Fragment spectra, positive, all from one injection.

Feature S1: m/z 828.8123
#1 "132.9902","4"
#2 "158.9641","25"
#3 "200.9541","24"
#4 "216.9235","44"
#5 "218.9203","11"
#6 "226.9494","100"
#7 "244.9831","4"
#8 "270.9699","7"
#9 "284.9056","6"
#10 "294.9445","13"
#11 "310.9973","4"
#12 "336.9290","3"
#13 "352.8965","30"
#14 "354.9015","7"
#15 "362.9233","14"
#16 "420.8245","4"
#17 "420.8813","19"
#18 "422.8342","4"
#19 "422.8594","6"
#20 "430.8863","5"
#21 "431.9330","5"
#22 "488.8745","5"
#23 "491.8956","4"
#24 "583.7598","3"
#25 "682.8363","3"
Likely salt cluster ion: C11H11O22ClNa13+. This scan alone may not settle the call. Confidence 0.80. Elutes at 576 s.

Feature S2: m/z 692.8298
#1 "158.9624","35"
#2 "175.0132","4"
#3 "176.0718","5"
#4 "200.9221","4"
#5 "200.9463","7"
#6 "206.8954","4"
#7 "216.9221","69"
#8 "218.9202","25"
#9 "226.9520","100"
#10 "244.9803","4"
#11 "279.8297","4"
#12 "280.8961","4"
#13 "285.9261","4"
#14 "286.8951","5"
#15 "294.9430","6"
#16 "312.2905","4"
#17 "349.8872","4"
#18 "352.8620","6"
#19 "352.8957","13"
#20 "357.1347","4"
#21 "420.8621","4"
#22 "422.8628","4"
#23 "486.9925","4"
Likely inorganic or metal-containing ion. Confidence 0.80. Elutes at 577 s.

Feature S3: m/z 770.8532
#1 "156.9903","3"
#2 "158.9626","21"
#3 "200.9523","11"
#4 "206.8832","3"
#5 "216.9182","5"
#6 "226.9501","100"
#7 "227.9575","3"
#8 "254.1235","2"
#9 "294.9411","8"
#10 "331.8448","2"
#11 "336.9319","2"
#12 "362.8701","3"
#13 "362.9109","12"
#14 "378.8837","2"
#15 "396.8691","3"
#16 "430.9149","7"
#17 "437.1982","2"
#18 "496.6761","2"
Likely salt cluster ion: C11H7O18F6Na10+. This scan alone may not settle the call. Confidence 0.88. Elutes at 577 s.

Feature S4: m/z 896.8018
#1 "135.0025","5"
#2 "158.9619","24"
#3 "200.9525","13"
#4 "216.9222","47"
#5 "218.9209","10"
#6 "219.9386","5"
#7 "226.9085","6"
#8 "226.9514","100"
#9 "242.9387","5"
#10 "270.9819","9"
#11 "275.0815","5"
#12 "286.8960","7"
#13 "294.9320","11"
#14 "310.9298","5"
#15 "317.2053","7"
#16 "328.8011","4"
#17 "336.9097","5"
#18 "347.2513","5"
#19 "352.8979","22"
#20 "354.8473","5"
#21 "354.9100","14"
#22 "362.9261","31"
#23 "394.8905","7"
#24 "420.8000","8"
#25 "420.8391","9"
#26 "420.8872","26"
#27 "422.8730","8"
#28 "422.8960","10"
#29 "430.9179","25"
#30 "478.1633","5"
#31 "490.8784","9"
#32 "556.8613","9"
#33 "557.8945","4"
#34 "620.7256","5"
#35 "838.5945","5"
Likely salt cluster ion: C11H13N2O26Na10K2+. Confidence 0.59. Elutes at 577 s.

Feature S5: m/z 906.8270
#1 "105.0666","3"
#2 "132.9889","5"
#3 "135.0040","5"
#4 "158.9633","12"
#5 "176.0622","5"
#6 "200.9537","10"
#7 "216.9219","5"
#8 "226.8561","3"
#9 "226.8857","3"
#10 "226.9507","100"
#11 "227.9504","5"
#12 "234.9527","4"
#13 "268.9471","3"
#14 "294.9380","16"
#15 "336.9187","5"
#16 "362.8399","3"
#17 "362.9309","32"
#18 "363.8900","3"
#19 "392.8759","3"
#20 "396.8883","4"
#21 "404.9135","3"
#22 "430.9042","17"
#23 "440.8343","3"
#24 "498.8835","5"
Likely salt cluster ion: C13H13O26Na14+. This scan alone may not settle the call. Confidence 0.88. Elutes at 577 s.

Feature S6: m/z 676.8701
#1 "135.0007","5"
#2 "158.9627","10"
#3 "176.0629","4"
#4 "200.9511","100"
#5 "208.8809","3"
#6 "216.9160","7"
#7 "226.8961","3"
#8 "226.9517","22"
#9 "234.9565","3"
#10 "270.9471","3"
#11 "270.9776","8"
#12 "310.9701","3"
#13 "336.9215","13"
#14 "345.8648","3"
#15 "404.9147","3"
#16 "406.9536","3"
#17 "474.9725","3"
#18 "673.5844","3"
Likely inorganic or metal-containing ion. Confidence 0.80. Elutes at 579 s.

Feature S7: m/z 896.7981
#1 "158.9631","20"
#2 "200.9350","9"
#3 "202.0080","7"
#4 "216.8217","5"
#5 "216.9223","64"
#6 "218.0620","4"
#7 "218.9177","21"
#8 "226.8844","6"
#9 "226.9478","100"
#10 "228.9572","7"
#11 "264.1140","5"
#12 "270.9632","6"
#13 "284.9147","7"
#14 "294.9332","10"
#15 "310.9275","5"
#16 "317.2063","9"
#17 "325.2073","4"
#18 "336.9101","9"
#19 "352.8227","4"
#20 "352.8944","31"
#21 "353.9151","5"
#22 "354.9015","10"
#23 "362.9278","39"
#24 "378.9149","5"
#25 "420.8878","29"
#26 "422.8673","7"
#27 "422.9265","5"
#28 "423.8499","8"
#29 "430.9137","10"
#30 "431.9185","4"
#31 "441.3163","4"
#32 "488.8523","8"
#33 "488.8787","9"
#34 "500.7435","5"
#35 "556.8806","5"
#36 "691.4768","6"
Likely salt cluster ion: C12H12O24ClNa14+. Confidence 0.59. Elutes at 581 s.

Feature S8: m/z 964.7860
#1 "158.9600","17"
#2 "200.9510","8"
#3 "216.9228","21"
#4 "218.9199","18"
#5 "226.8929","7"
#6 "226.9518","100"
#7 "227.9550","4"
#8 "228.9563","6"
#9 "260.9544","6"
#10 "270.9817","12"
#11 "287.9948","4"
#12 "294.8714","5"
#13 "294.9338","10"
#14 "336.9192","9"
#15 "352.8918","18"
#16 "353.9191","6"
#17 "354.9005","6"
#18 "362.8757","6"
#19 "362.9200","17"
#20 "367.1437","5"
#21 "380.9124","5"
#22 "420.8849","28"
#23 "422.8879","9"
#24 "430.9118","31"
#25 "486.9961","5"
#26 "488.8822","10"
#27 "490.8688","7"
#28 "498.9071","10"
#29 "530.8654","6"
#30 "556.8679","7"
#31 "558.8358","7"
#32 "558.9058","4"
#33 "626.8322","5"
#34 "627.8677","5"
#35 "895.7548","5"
Likely salt cluster ion: C13H13O26ClNa15+. This scan alone may not settle the call. Confidence 0.71. Elutes at 583 s.

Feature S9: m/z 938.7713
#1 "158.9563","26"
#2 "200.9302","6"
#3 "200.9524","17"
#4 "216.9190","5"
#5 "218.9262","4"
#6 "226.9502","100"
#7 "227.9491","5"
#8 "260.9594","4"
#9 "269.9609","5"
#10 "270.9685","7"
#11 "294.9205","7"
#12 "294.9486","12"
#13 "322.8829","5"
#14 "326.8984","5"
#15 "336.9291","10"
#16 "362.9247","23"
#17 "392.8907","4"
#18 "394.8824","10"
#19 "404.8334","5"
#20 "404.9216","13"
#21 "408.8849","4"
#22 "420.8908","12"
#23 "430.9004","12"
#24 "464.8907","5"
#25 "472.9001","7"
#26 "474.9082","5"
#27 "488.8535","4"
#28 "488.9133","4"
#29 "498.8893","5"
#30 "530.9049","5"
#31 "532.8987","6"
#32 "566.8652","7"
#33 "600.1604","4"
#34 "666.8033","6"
Best ion formula, uncertain: C57H105NNaO7+. This ion alone may not settle the call. Some main peaks are unassigned, so the spectrum may be mixed. Elutes at 584 s.

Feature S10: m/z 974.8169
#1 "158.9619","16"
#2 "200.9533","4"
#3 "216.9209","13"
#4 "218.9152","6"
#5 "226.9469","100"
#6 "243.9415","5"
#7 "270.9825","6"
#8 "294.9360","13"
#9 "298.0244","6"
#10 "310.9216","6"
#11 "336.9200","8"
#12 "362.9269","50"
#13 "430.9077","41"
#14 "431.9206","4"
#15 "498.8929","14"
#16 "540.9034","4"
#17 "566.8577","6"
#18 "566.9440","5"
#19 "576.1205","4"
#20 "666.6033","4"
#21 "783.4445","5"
Likely salt cluster ion: C14H14O28Na15+. Confidence 0.65. Elutes at 585 s.

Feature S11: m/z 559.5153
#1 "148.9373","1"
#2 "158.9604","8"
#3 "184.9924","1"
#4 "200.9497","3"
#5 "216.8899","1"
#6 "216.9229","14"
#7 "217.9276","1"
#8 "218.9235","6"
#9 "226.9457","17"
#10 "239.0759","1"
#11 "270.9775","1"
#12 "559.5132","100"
Likely inorganic or metal-containing ion. Confidence 0.80. Elutes at 590 s.

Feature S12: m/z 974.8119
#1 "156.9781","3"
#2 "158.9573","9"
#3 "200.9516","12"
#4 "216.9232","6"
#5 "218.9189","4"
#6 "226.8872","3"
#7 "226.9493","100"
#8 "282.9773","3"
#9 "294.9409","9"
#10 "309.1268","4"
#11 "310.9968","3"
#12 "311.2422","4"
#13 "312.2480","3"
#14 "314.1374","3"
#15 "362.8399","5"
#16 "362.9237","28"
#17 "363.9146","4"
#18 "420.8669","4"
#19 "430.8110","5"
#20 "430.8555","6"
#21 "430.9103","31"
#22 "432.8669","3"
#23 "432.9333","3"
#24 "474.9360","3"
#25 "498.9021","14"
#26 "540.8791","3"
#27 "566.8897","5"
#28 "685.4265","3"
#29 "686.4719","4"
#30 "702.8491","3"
Best ion formula, uncertain: C63H108NO6+. This scan alone may not settle the call. Some main peaks are unassigned, so the spectrum may be mixed. Elutes at 595 s.

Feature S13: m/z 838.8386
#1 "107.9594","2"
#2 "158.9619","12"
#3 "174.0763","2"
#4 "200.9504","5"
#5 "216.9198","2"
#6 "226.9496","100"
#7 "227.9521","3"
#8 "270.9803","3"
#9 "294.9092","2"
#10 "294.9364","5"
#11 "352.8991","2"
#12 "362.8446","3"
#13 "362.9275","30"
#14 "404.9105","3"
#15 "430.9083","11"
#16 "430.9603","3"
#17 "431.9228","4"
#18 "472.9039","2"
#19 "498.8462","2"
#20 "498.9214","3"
Likely salt cluster ion: C12H8O20F6Na11+. Confidence 0.89. Elutes at 596 s.

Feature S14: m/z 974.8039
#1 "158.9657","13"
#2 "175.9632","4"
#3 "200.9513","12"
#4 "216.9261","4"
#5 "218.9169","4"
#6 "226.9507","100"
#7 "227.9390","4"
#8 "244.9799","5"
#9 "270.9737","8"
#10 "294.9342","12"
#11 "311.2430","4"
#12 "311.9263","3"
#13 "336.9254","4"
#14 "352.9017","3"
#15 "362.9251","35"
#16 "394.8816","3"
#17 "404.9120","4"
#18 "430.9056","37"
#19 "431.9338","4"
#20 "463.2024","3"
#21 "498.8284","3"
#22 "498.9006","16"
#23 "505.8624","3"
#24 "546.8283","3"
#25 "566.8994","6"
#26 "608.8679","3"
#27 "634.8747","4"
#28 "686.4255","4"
Best ion formula, uncertain: C63H108NO6+. This scan alone may not settle the call. Some main peaks are unassigned, so the spectrum may be mixed. Elutes at 597 s.

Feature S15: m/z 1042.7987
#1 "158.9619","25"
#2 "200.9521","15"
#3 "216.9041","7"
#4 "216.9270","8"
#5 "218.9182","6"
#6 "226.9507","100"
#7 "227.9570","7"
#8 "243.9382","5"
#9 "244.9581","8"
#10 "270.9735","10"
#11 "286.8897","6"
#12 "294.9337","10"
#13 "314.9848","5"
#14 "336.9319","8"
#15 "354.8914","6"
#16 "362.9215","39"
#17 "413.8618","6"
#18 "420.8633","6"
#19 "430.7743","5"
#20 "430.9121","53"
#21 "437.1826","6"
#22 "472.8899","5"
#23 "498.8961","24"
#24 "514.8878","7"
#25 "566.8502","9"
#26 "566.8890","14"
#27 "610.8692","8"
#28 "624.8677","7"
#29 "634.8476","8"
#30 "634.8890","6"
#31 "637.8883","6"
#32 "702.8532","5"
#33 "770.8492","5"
Likely salt cluster ion: C15H11O26F6Na14+. Confidence 0.94. Elutes at 597 s.

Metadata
Source given for the study: animalia
Acquired on: maXis
Preparation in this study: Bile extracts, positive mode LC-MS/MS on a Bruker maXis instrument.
Material: bile
Method: positive mode LC-MS/MS, maXis
Title: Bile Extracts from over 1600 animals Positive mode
Tags: Bile Acids, Animals, Bile Salts
